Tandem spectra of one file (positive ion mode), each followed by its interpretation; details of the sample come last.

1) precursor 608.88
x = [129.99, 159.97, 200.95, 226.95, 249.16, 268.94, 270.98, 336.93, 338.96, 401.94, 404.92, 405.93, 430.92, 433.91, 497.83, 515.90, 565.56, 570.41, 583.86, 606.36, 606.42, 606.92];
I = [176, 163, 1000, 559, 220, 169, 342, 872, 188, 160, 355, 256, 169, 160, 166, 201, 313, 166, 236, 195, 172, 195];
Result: Reads as inorganic or metal-containing ion. RT = 10.8 min

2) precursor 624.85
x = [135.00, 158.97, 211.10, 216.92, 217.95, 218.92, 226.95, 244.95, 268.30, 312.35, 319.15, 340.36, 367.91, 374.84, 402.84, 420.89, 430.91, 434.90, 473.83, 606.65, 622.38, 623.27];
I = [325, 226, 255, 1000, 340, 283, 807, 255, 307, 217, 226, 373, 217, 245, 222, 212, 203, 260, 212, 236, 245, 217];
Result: Reads as inorganic or metal-containing ion. RT = 10.9 min

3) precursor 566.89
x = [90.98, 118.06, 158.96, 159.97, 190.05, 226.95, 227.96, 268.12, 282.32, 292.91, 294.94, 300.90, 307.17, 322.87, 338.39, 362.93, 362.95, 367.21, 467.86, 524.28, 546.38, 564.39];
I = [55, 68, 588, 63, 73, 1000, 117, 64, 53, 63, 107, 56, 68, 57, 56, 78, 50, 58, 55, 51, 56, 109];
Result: Reads as inorganic or metal-containing ion. RT = 10.9 min

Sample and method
Source: Homo sapiens
Acquired on: maXis
This injection: method: maXis qTOF, positive mode; extract: ethyl acetate then methanol; clinical group: cystic fibrosis; material: sputum
Title: 4y longitudinal
